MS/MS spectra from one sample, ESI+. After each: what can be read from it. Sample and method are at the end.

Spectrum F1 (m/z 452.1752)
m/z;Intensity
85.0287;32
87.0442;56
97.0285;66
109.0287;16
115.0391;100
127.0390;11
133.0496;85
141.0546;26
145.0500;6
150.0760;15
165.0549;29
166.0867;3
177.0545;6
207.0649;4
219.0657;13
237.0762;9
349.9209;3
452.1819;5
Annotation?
Tentatively COc1cc(OC2OC(COC3OCC(O)(CO)C3O)C(O)C(O)C2O)ccc1O or a related isomer (C18H26O12, [M+NH4]+). tR 0.6 min.
Ranked candidates for C18H26O12 [M+NH4]+: COc1cc(OC2OC(COC3OCC(O)(CO)C3O)C(O)C(O)C2O)ccc1O (32%); COc1cc(OC2OC(CO)C(O)C(O)C2OC2OCC(O)(CO)C2O)ccc1O (5%); something else (63%)
Annotated peaks: 452.1819 C18H30NO12+ (precursor); 237.0762 C12H13O5+; 219.0657 C12H11O4+; 177.0545 C10H9O3+; 165.0549 C9H9O3+; 150.0760 C5H12NO4+; 145.0500 C6H9O4+; 141.0546 C7H9O3+; 133.0496 C5H9O4+; 127.0390 C6H7O3+; 115.0391 C5H7O3+; 109.0287 C6H5O2+; 97.0285 C5H5O2+; 87.0442 C4H7O2+; 85.0287 C4H5O2+

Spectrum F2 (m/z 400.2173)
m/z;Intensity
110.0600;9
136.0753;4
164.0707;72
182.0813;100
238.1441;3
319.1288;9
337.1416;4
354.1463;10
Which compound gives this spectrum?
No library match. Candidate ion formulas, none certain: C16H34NO10+, score 0.37. By mass alone: 110.0600 C6H8NO+. tR 0.6 min.

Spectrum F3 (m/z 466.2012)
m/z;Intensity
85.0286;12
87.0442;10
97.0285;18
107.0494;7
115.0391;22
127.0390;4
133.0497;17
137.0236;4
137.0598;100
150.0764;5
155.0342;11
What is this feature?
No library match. Candidate ion formulas, none certain: C30H28NO4+, score 0.69. The first would be C30H27NO4 as [M+H]+. If C30H28NO4+: fragments: 155.0342 C7H7O4+, 150.0764 C5H12NO4+, 137.0598 C8H9O2+, 133.0497 C5H9O4+, 115.0391 C5H7O3+, 107.0494 C7H7O+, 97.0285 C5H5O2+, 87.0442 C4H7O2+, 85.0286 C4H5O2+. tR 0.7 min.

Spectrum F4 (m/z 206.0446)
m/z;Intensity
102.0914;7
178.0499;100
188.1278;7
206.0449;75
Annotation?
[M+H]+ of C10H7NO4; best candidate, uncertain: xanthurenic acid, O=C(O)c1cc(O)c2cccc(O)c2n1. tR 0.8 min.
Ranked candidates for C10H7NO4 [M+H]+: xanthurenic acid, O=C(O)c1cc(O)c2cccc(O)c2n1 (52%); something else (48%)
Annotated peaks: 206.0449 C10H8NO4+ (precursor); 178.0499 C9H8NO3+ (loss of CO)

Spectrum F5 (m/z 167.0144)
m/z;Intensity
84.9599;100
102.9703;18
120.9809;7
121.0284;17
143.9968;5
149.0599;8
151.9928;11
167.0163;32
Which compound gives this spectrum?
Reads as inorganic or metal-containing ion. tR 0.9 min.

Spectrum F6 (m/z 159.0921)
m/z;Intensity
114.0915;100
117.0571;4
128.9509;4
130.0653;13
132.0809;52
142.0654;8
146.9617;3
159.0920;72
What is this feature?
The ion is C10H11N2+. tR 1.1 min.

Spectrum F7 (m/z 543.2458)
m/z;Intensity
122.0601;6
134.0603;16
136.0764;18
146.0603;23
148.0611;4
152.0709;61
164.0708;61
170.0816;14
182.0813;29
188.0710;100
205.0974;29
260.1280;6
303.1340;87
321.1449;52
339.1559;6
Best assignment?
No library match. Candidate ion formulas, none certain: C27H35N4O8+, score 0.09. By mass alone: 170.0816 C8H12NO3+, 152.0709 C8H10NO2+, 136.0764 C8H10NO+, 122.0601 C7H8NO+. Commonly read as 136.0764 (tyrosine immonium), though other structures fit. tR 1.1 min.

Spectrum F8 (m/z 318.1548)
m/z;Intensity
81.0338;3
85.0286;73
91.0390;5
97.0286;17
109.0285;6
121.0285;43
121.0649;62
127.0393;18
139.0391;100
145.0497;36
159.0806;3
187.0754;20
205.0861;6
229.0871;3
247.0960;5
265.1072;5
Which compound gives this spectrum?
Likely OCCc1ccc(OC2OC(CO)C(O)C(O)C2O)cc1 or a close isomer (C14H20O7, [M+NH4]+). tR 1.3 min.
Ranked candidates for C14H20O7 [M+NH4]+: Salidroside, OCC1OC(OCCc2ccc(O)cc2)C(O)C(O)C1O (18%); OCCc1ccc(OC2OC(CO)C(O)C(O)C2O)cc1 (13%); something else (69%)
Annotated peaks: 265.1072 C14H17O5+ (loss of 2 H2O + NH3); 247.0960 C14H15O4+ (loss of H9NO3); 205.0861 C12H13O3+; 187.0754 C12H11O2+; 145.0497 C6H9O4+; 139.0391 C7H7O3+; 127.0393 C6H7O3+; 121.0649 C8H9O+; 121.0285 C7H5O2+; 109.0285 C6H5O2+; 97.0286 C5H5O2+; 91.0390 C3H7O3+; 85.0286 C4H5O2+

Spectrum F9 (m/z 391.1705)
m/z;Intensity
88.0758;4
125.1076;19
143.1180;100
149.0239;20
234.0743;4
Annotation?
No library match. Candidate ion formulas, none certain: C16H27N2O9+, score 0.18. By mass alone: 143.1180 C7H15N2O+, 125.1076 C7H13N2+. tR 1.4 min.

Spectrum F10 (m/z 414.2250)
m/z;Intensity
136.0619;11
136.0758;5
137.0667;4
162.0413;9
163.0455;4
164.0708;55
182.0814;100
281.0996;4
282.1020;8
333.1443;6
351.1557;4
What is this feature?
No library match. No formula scored well. By mass alone: 162.0413 C6H4N5O+, 136.0619 C5H6N5+. tR 1.6 min.

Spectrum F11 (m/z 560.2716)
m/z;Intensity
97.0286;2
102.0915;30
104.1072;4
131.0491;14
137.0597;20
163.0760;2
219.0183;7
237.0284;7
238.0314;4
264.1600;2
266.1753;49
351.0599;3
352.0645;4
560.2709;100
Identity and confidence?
Best ion formula, uncertain: C26H42NO12+. tR 1.6 min.
Annotated peaks: 560.2709 C26H42NO12+ (precursor); 266.1753 C15H24NO3+; 137.0597 C8H9O2+; 131.0491 C9H7O+; 104.1072 C5H14NO+; 102.0915 C5H12NO+

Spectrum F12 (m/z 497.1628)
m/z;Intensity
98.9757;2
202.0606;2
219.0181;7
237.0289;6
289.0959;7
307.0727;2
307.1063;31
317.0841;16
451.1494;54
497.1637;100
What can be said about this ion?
The ion is C21H30NaO12+. Another ion of the same compound would help confirm this. tR 1.7 min.

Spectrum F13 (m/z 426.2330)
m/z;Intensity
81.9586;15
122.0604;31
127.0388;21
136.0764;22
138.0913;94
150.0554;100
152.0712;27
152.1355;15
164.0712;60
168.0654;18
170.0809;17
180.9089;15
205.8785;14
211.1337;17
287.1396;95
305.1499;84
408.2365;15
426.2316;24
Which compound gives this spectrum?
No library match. No formula scored well. By mass alone: 152.0712 C8H10NO2+, 138.0913 C8H12NO+, 136.0764 C8H10NO+, 122.0604 C7H8NO+. Commonly read as 136.0764 (tyrosine immonium), though other structures fit. tR 1.7 min.

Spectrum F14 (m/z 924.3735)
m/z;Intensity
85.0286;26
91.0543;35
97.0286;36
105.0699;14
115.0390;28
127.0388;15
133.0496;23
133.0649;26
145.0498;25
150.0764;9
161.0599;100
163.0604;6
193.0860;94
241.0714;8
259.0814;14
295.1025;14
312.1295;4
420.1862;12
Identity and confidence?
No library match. No formula scored well. By mass alone: 163.0604 C6H11O5+, 150.0764 C5H12NO4+, 145.0498 C6H9O4+, 115.0390 C5H7O3+, 105.0699 C8H9+, 97.0286 C5H5O2+, 91.0543 C7H7+, 85.0286 C4H5O2+. Commonly read as 91.0543 (benzyl or tropylium), though other structures fit. tR 1.8 min.

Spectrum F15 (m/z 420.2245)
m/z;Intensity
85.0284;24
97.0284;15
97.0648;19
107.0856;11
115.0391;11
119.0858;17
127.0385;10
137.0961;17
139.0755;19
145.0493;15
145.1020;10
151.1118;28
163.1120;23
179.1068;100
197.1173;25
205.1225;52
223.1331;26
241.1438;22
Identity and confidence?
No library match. Candidate ion formulas, none certain: C19H34NO9+, score 0.44. By mass alone: 163.1120 C11H15O+, 151.1118 C10H15O+, 145.1020 C11H13+, 137.0961 C9H13O+, 119.0858 C9H11+, 115.0391 C5H7O3+, 107.0856 C8H11+, 97.0648 C6H9O+, 97.0284 C5H5O2+, 85.0284 C4H5O2+. tR 2.0 min.

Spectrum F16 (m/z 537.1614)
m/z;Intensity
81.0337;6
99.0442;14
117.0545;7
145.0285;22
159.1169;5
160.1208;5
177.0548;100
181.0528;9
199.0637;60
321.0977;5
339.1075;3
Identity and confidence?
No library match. No formula scored well. By mass alone: 117.0545 C5H9O3+, 99.0442 C5H7O2+, 81.0337 C5H5O+. tR 2.1 min.

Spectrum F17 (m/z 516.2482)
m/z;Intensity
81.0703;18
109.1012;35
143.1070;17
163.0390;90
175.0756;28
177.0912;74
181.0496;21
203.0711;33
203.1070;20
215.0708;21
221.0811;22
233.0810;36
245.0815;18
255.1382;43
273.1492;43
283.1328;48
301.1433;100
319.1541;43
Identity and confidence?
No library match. No formula scored well. By mass alone: 143.1070 C8H15O2+, 109.1012 C8H13+, 81.0703 C6H9+. tR 2.1 min.

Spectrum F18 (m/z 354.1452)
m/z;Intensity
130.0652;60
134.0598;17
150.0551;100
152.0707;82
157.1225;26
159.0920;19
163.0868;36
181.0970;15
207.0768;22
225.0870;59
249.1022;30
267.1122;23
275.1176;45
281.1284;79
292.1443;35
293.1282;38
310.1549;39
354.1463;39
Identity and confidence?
Likely formula C19H19N3O4 ([M+H]+, ion C19H20N3O4+). tR 2.2 min.
Ranked candidates for C19H19N3O4 [M+H]+: Cc1ncc(CO)c(C2NC(C(=O)O)Cc3c2[nH]c2ccccc32)c1O (46%); Cc1ncc(CO)c(C=NC(Cc2c[nH]c3ccccc23)C(=O)O)c1O (9%); O=C(O)C1=CC(=CC=NC(Cc2c[nH]c3ccccc23)C(=O)O)CCN1 (3%); something else (42%)
Annotated peaks: 354.1463 C19H20N3O4+ (precursor); 310.1549 C18H20N3O2+ (loss of CO2); 293.1282 C18H17N2O2+ (loss of CH3NO2); 292.1443 C18H18N3O+ (loss of CH2O3); 281.1284 C17H17N2O2+ (loss of C2H3NO2); 275.1176 C18H15N2O+ (loss of CH5NO3); 267.1122 C16H15N2O2+ (loss of C3H5NO2); 249.1022 C16H13N2O+; 225.0870 C10H13N2O4+; 207.0768 C10H11N2O3+; 181.0970 C9H13N2O2+; 163.0868 C9H11N2O+; 159.0920 C10H11N2+; 152.0707 C8H10NO2+; 150.0551 C8H8NO2+; 134.0598 C8H8NO+; 130.0652 C9H8N+

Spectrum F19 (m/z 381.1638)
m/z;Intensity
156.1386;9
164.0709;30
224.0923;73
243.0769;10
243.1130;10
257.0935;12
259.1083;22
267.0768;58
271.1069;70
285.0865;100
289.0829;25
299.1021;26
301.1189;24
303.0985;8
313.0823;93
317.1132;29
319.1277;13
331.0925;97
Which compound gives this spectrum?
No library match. No formula scored well. By mass alone: 156.1386 C9H18NO+. tR 2.2 min.

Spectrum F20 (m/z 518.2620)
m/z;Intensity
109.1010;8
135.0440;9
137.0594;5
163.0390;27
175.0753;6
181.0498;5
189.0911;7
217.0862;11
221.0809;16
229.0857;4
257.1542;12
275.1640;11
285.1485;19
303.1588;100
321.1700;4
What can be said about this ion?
Likely formula C24H36O11 ([M+NH4]+, ion C24H40NO11+). Some main peaks are unassigned, so the spectrum may be mixed. tR 2.3 min.

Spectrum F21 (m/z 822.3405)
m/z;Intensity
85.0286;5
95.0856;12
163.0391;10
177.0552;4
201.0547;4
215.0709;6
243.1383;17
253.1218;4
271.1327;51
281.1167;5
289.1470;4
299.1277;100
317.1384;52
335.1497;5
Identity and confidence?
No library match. No formula scored well. By mass alone: 95.0856 C7H11+, 85.0286 C4H5O2+. tR 2.4 min.

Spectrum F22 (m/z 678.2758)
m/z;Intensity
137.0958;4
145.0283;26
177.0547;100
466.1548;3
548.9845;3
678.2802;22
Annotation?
Best ion formula, uncertain: C33H44NO14+. tR 2.4 min.
Annotated peaks: 678.2802 C33H44NO14+ (precursor); 177.0547 C10H9O3+; 145.0283 C9H5O2+; 137.0958 C9H13O+

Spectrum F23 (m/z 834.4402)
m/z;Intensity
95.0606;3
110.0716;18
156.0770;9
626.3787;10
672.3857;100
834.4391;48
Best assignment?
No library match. No formula scored well. Neutral losses: C6H10O5 to 672.3857. By mass alone: 156.0770 C6H10N3O2+, 110.0716 C5H8N3+. Commonly read as 110.0716 (histidine immonium), though other structures fit. tR 2.5 min.

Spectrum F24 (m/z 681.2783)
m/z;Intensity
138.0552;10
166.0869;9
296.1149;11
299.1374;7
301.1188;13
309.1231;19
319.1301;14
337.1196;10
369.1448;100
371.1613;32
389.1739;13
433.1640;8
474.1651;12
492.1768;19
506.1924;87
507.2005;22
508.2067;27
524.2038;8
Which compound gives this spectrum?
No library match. No formula scored well. By mass alone: 166.0869 C9H12NO2+, 138.0552 C7H8NO2+. tR 2.5 min.

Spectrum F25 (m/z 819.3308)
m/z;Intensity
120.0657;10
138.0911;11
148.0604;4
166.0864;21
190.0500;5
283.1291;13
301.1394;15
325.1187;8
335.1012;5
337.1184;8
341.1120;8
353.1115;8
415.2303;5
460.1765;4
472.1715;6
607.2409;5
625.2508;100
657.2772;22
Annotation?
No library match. No formula scored well. Neutral losses: C6H10O5 to 657.2772. By mass alone: 120.0657 C4H10NO3+. tR 2.6 min.

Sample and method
Organism: Cucumis melo
MS platform: Q Exactive
Study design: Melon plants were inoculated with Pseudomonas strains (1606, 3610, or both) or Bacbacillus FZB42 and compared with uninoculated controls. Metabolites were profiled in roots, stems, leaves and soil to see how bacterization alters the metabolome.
Material: leaf 6
Treatment: Bacillus FZB42
Data set: bacterized plants
Keywords: Bacterized plants
